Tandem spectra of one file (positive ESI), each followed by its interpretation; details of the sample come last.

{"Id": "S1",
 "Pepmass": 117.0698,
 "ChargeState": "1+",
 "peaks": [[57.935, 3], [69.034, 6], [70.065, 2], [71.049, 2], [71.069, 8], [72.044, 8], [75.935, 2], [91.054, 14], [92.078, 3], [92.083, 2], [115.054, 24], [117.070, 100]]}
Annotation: Fragments with one fitting formula: 115.054 C9H7+, 91.054 C7H7+. Formula: undetermined. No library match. RT 736 s.

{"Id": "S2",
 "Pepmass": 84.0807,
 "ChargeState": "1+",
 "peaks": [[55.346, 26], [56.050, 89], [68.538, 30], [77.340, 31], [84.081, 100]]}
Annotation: Ion C5H10N+, likely [M+H]+ of C5H9N; structure open. A better scan would help confirm this. (p = 0.91). RT 739 s.
Chance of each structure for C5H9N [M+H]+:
Pentanenitrile, CCCCC#N (0.29)
2-Methylbutyronitrile, CCC(C)C#N (0.05)
1-methyl-1-azaspiro[2.2]pentane, CN1CC12CC2 (0.03)
none of these (0.63)
Peaks:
56.050 C3H6N+ (C2H4 lost)
84.081 C5H10N+ (precursor)

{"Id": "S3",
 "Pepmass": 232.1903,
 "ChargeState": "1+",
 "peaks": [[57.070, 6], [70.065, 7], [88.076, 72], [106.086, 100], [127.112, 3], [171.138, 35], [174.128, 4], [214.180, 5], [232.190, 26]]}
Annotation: Likely N,N-bis(2-hydroxyethyl)octanamide, CCCCCCCC(=O)N(CCO)CCO (C12H25NO3, [M+H]+). (p = 0.78). RT 741 s.
Chance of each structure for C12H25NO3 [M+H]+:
N,N-bis(2-hydroxyethyl)octanamide, CCCCCCCC(=O)N(CCO)CCO (0.78)
none of these (0.22)
Peaks:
57.070 C4H9+
70.065 C4H8N+
88.076 C4H10NO+
106.086 C4H12NO2+
171.138 C10H19O2+ (C2H7NO lost)
214.180 C12H24NO2+ (H2O lost)
232.190 C12H26NO3+ (precursor)

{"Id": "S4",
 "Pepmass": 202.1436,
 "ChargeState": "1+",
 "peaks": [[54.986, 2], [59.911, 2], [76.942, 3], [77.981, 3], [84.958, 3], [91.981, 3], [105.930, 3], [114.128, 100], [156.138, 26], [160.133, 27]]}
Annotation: Likely N-Acetylaminooctanoic acid, CCCCCCC(NC(C)=O)C(=O)O (C10H19NO3, [M+H]+). (p = 0.73). RT 744 s.
Chance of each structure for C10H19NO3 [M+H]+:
N-Acetylaminooctanoic acid, CCCCCCC(NC(C)=O)C(=O)O (0.73)
none of these (0.27)
Peaks:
114.128 C7H16N+ (C3H4O3 lost)
156.138 C9H18NO+ (CH2O2 lost)
160.133 C8H18NO2+ (C2H2O lost)

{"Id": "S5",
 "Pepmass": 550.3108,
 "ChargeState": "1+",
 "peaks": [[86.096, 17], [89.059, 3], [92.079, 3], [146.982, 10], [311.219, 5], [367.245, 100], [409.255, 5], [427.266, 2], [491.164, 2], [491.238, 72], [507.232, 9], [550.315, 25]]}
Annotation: A weak lead: LPC 16:0;O2, C24H50NO9P, [M+Na]+. (p = 0.82). RT 746 s.
Peaks:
86.096 C5H12N+
146.982 C2H5NaO4P+
311.219 C16H32NaO4+
367.245 C19H36NaO5+
491.238 C21H41NaO9P+ (C3H9N lost)
550.315 C24H50NNaO9P+ (precursor)

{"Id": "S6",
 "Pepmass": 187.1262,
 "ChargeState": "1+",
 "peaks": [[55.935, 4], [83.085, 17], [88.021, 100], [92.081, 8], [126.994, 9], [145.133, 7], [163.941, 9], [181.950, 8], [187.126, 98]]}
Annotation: Tentatively 3-cyclohexyl-1,1-dimethylthiourea, CN(C)C(=S)NC1CCCCC1 (C9H18N2S, [M+H]+). A better scan would help confirm this. (p = 0.53). RT 746 s.
Chance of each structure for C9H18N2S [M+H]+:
3-cyclohexyl-1,1-dimethylthiourea, CN(C)C(=S)NC1CCCCC1 (0.53)
none of these (0.47)
Peaks:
83.085 C6H11+
88.021 C3H6NS+ (C6H13N lost)
187.126 C9H19N2S+ (precursor)

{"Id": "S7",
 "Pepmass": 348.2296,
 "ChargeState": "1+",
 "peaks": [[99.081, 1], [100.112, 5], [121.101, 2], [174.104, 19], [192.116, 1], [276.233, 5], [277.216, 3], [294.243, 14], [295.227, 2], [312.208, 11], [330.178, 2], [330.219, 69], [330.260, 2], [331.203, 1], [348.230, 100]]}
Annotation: Losses from the precursor: H2O to 330.219, 2 H2O to 312.208. Fragments with one fitting formula: 100.112 C6H14N+. Tentative formulas, best first: C18H35ClNO3+ (85% of fragment height); C19H35KNO2+ (88% of fragment height). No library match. RT 746 s.

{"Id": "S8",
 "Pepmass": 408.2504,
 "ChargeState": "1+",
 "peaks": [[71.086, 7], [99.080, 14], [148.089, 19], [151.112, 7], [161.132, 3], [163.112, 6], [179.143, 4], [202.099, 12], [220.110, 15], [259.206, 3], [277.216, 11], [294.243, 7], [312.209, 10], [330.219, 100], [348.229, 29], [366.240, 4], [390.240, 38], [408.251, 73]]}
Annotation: Losses from the precursor: H2O to 390.240, C2H4O2 to 348.229. Tentative formulas, best first: C19H39NO6P+ (100% of fragment height); C24H35NNaO3+ (100% of fragment height). If right, neutral C19H38NO6P, [M+H]+. Under C19H39NO6P+: fragment formulas: 390.240 C19H37NO5P+, 348.229 C17H35NO4P+, 330.219 C17H33NO3P+, 294.243 C18H32NO2+, 277.216 C18H29O2+, 220.110 C9H19NO3P+, 163.112 C11H15O+, 151.112 C10H15O+, 99.080 C6H11O+, 71.086 C5H11+. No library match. RT 750 s.

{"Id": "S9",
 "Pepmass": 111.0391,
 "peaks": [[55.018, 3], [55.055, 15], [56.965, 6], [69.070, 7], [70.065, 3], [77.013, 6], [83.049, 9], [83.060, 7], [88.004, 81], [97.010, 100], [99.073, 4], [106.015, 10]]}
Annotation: Formula: undetermined. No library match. RT 752 s.

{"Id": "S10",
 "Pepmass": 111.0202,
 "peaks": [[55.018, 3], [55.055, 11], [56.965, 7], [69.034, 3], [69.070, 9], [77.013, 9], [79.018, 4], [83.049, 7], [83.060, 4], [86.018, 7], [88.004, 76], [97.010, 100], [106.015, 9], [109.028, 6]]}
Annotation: Formula: undetermined. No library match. RT 753 s.

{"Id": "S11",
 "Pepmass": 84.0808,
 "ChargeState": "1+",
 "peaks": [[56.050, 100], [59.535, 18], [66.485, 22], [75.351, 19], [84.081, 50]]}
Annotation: Ion C5H10N+, likely [M+H]+ of C5H9N; structure open. A better scan would help confirm this. (p = 0.89). RT 753 s.
Chance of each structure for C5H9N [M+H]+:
2-Methylbutyronitrile, CCC(C)C#N (0.13)
1-methyl-1-azaspiro[2.2]pentane, CN1CC12CC2 (0.03)
N-ethylcyclopropen-1-amine, CCNC1=CC1 (0.03)
none of these (0.81)
Peaks:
56.050 C3H6N+ (C2H4 lost)
84.081 C5H10N+ (precursor)

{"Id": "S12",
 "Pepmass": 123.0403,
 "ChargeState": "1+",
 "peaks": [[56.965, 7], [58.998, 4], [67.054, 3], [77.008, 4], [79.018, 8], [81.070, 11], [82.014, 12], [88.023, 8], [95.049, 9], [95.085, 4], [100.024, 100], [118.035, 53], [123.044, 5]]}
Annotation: Probably not a sample metabolite as such: magnesium adduct ion, MgC4H7N2O+. (p = 0.92). RT 754 s.

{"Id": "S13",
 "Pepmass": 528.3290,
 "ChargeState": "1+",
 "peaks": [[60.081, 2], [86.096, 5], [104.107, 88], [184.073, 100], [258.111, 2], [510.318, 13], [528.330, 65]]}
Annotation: A weak lead: LPC 16:0;O2, C24H50NO9P, [M+H]+. (p = 0.87). RT 755 s.
Peaks:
86.096 C5H12N+
104.107 C5H14NO+
184.073 C5H15NO4P+
510.318 C24H49NO8P+ (H2O lost)
528.330 C24H51NO9P+ (precursor)

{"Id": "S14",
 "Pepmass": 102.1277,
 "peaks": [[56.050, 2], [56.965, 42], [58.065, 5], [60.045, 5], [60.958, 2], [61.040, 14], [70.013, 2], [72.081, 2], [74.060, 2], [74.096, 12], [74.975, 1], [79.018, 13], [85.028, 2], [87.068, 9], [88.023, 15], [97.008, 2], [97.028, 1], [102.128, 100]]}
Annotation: Best ion formula, uncertain: C6H16N+. RT 755 s.

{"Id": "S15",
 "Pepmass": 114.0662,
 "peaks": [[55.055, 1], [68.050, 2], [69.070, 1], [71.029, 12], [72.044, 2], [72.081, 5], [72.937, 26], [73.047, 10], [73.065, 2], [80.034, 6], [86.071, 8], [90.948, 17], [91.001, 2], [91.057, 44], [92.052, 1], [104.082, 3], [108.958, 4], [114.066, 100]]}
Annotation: Best ion formula, uncertain: C4H8N3O+. The call may need more than this one scan. RT 757 s.

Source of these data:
Sample origin: Homo sapiens
Preparation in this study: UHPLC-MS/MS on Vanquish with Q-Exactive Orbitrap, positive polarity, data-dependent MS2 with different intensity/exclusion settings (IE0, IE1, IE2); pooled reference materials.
Sample metadata: material: vaginal fluid; method: LC-MS/MS positive, data-dependent MS2 setting IE0
Project: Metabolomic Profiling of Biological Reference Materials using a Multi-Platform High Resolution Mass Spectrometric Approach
Tags: Metabolomics, Biofluid
